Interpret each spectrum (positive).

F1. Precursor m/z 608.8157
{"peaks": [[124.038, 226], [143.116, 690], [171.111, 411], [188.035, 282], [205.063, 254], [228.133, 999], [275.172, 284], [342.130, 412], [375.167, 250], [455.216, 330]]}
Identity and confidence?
Unknown. Elutes at 2.9 min.

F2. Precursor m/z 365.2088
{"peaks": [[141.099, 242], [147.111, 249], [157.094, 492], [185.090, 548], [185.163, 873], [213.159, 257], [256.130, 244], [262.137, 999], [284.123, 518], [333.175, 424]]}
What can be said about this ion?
Fragments with one fitting formula: 147.111 C6H15N2O2+. Elutes at 3.1 min.

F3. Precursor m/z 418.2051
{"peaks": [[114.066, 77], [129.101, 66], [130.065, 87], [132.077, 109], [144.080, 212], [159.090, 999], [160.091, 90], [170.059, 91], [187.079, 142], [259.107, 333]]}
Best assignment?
Fragments with one fitting formula: 144.080 C10H10N+, 130.065 C9H8N+. Elutes at 3.1 min.

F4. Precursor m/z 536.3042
{"peaks": [[120.078, 189], [131.079, 94], [159.076, 194, "C6H11N2O3+"], [166.084, 464], [185.163, 950, "C10H21N2O+"], [186.166, 181], [213.159, 999, "C11H21N2O2+"], [230.115, 112, "C14H16NO2+"], [235.098, 105, "C16H13NO+•"], [253.115, 444, "C12H17N2O4+"]]}
What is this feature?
Tentative composition C26H42N5O7+. (p = 0.58). Elutes at 3.2 min.
Chance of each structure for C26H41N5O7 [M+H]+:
  CC(C)CC(N)C(=O)NC(C(=O)NCC(=O)NC(C(=O)NC(Cc1ccccc1)C(=O)O)C(C)O)C(C)C (0.34)
  none of these (0.66)

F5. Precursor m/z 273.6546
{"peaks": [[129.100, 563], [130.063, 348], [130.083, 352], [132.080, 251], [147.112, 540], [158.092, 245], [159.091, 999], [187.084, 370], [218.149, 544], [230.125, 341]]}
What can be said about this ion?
Not annotated. Elutes at 3.3 min.

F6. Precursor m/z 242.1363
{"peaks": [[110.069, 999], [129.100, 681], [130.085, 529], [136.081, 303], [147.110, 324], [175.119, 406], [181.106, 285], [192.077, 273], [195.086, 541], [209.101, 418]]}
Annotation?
No annotation. Elutes at 3.3 min.

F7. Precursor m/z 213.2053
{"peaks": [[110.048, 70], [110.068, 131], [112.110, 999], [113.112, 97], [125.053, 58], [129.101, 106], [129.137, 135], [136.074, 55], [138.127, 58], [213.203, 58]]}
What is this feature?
Fragments with one fitting formula: 138.127 C9H16N+, 129.137 C7H17N2+. Elutes at 3.4 min.

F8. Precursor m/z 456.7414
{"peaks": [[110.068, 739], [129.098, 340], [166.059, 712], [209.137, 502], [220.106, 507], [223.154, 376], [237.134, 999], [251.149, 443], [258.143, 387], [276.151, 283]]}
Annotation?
Not annotated. Elutes at 3.4 min.

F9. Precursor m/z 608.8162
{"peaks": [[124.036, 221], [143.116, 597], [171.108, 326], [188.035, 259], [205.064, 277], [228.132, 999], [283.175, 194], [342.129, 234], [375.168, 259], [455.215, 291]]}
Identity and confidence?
Not annotated. Elutes at 3.4 min.

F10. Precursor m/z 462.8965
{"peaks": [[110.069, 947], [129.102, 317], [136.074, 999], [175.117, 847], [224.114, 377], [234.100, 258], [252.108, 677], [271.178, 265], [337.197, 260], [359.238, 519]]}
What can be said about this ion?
Fragments with one fitting formula: 129.102 C6H13N2O+. Elutes at 3.5 min.

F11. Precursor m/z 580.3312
{"peaks": [[129.100, 426, "C6H13N2O+"], [130.083, 318], [175.108, 605, "C10H13N3+•"], [185.091, 375, "C8H13N2O3+"], [185.163, 999, "C10H21N2O+"], [201.123, 288, "C9H17N2O3+"], [203.103, 692, "C11H13N3O+•"], [213.158, 668, "C11H21N2O2+"], [229.149, 566], [267.132, 401, "C13H19N2O4+"]]}
Best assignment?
Tentative composition C28H46N5O8+. (p = 0.61). Elutes at 3.6 min.
Chance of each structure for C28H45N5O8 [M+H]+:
  CCC(C)C(N)C(=O)NC(C(=O)NC(C(=O)NC(C(=O)NC(Cc1ccccc1)C(=O)O)C(C)O)C(C)O)C(C)C (in silico) (0.13)
  none of these (0.87)

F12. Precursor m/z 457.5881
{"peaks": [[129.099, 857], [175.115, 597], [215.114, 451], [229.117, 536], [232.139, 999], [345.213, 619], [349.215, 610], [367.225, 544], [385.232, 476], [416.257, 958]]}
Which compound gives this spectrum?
Unknown. Elutes at 3.6 min.

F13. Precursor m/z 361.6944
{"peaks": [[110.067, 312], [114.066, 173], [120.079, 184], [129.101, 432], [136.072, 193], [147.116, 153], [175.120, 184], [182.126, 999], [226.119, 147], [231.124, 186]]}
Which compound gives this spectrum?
Fragments with one fitting formula: 147.116 C11H15+, 120.079 C8H10N+. Possible markers: 120.079 (phenylalanine immonium). Elutes at 3.6 min.

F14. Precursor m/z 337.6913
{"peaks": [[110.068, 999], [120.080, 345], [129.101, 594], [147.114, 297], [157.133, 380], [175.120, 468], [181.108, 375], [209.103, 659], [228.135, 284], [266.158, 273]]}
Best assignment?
Fragments with one fitting formula: 120.080 C8H10N+. Possible markers: 120.080 (phenylalanine immonium). Elutes at 3.7 min.

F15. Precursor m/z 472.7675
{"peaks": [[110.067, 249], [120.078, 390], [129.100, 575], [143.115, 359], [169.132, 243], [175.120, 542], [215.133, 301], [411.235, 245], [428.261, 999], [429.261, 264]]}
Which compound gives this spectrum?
Not annotated. Elutes at 3.7 min.

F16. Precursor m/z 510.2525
{"peaks": [[126.018, 255, "C5H4NO3+"], [321.220, 237], [331.204, 518], [349.212, 955, "C24H29O2+"], [367.223, 964, "C24H31O3+"], [368.226, 237], [474.229, 237, "C26H36NO5S+ (loss of 2 H2O)"], [492.239, 999, "C26H38NO6S+ (loss of H2O)"], [493.246, 263, "C26H39NO6S+•"], [510.249, 295, "C26H40NO7S+ precursor"]]}
Best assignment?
[M+H]+ of C26H39NO7S; a weak lead is Taurodehydrocholic acid, CC(CCC(=O)NCCS(=O)(=O)O)C1CCC2C3C(=O)CC4CC(=O)CCC4(C)C3CC(=O)C12C or something close to it. Likely class: Steroids and steroid derivatives. (p = 0.56). Elutes at 3.8 min.
Chance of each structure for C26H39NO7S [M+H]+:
  Taurodehydrocholic acid, CC(CCC(=O)NCCS(=O)(=O)O)C1CCC2C3C(=O)CC4CC(=O)CCC4(C)C3CC(=O)C12C (0.22)
  CC(CCC(=O)NCCS(=O)(=O)O)C1CCC2C3C(=O)CC4(C)CC(=O)CCC4C3CC(=O)C12C (0.04)
  none of these (0.74)

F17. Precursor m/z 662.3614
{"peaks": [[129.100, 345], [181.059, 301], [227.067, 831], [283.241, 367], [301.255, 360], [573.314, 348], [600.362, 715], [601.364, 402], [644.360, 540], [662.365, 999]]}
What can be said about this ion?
Not annotated. Elutes at 3.8 min.

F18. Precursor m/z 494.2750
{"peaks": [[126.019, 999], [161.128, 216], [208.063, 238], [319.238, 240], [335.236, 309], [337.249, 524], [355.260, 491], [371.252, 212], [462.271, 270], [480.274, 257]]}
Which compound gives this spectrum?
Not annotated. Elutes at 4.0 min.

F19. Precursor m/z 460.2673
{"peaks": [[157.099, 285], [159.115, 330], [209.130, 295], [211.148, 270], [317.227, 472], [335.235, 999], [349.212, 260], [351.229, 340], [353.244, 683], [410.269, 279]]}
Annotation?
Fragments with one fitting formula: 159.115 C12H15+. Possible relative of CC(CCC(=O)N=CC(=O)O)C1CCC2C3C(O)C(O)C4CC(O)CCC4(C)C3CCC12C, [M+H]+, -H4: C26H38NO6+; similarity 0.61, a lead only. Elutes at 4.3 min.

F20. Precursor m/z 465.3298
{"peaks": [[159.115, 141, "C12H15+"], [211.147, 144, "C16H19+"], [319.240, 375, "C24H31+"], [337.250, 999, "C24H33O+"], [338.252, 227], [355.260, 680, "C24H35O2+"], [356.263, 190], [412.282, 245, "C26H38NO3+ (loss of 2 H2O + NH3)"], [430.292, 593, "C26H40NO4+ (loss of H2O + NH3)"], [431.296, 175]]}
What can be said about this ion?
Tentatively 7-oxo-glycolithocholate, CC(CCC(=O)NCC(=O)O)C1CCC2C3C(=O)CC4CC(O)CCC4(C)C3CCC12C (C26H41NO5, [M+NH4]+). Likely class: Steroids and steroid derivatives. (p = 0.55). Elutes at 4.8 min.
Chance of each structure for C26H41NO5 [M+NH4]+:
  7-oxo-glycolithocholate, CC(CCC(=O)NCC(=O)O)C1CCC2C3C(=O)CC4CC(O)CCC4(C)C3CCC12C (0.55)
  none of these (0.45)

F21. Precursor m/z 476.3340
{"peaks": [[104.068, 479], [159.116, 213, "C12H15+"], [211.144, 211], [319.240, 292], [337.251, 667], [338.255, 184], [355.261, 410, "C24H35O2+"], [440.314, 436, "C28H42NO3+ (loss of 2 H2O)"], [458.323, 999, "C28H44NO4+ (loss of H2O)"], [459.332, 358, "C28H45NO4+•"]]}
Identity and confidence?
Ion formula C28H46NO5+; adduct and structure open. Likely class: Steroids and steroid derivatives. This scan alone may not settle the call. (p = 0.93). Elutes at 5.0 min.

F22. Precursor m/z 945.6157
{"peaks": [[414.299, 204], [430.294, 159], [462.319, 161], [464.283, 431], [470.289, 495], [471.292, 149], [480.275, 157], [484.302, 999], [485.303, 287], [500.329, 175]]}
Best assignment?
Tentative composition C54H86N2NaO10+. Another ion of the same compound would help confirm this. (p = 0.53). Elutes at 5.2 min.

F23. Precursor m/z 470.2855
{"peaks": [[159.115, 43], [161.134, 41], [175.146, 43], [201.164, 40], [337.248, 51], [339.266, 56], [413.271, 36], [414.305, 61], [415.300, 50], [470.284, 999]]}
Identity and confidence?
Tentative composition C21H45NO8P+. Another ion of the same compound would help confirm this. Elutes at 5.6 min.

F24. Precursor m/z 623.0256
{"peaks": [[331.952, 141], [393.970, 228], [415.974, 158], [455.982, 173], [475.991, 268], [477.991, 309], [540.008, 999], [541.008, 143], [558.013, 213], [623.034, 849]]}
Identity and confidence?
Reads as inorganic or metal-containing ion. This scan alone may not settle the call. (p = 0.78). Elutes at 7.5 min.

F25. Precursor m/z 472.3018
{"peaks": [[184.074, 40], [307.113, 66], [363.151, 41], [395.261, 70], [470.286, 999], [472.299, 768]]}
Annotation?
Tentative composition C26H43NNaO5+. Elutes at 7.6 min.

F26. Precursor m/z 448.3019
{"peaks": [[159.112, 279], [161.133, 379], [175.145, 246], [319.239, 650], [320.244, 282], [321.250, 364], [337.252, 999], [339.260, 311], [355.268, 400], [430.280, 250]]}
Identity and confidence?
Ion formula C26H42NO5+; adduct and structure open. Elutes at 7.7 min.

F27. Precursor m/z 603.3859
{"peaks": [[109.103, 55], [121.106, 53], [135.004, 75, "C5H4NaO3+"], [181.010, 171], [184.066, 53], [199.019, 999, "C6H8NaO6+"], [200.028, 144], [217.030, 56, "C6H10NaO7+"], [492.304, 54], [603.386, 98, "C33H56NaO8+ precursor"]]}
Identity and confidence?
Likely formula C33H56O8 ([M+Na]+, ion C33H56NaO8+). Likely class: Steroids and steroid derivatives. (p = 0.78). Elutes at 8.2 min.

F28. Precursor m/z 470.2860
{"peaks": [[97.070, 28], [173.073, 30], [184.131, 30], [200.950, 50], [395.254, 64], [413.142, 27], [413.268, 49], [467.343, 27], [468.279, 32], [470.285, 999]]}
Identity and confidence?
Tentative composition C26H41NNaO5+. Another ion of the same compound would help confirm this. Elutes at 8.5 min.

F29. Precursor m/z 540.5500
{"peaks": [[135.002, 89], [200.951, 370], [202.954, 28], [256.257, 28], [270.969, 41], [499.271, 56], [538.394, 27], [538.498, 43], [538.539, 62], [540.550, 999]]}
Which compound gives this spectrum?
Reads as inorganic or metal-containing ion. (p = 0.80). Elutes at 8.7 min.

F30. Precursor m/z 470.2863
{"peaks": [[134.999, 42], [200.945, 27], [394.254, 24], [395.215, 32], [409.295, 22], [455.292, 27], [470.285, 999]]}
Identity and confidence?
Tentative composition C26H41NNaO5+. Another ion of the same compound would help confirm this. Elutes at 9.5 min.

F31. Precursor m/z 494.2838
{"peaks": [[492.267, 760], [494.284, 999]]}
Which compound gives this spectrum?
Ranked ion formulas (unconfirmed): C26H44N3O2S2+ 0.21. Elutes at 10.0 min.

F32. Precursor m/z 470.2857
{"peaks": [[98.018, 26], [134.997, 43], [200.949, 46], [283.259, 34], [394.268, 48], [395.258, 80], [452.271, 26, "C26H39NNaO4+ (loss of H2O)"], [470.280, 999, "C26H41NNaO5+ precursor"]]}
Identity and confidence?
Tentative composition C26H41NNaO5+. Another ion of the same compound would help confirm this. (p = 0.63). Elutes at 11.1 min.

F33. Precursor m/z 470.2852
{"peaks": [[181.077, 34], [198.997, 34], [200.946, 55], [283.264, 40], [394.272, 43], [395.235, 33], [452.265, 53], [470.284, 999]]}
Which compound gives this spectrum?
Tentative composition C26H41NNaO5+. Another ion of the same compound would help confirm this. Elutes at 11.6 min.

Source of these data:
Source given for the study: animalia
MS platform: maXis
Preparation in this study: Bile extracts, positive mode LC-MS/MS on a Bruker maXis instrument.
Method: positive mode LC-MS/MS, maXis
Material: bile
Data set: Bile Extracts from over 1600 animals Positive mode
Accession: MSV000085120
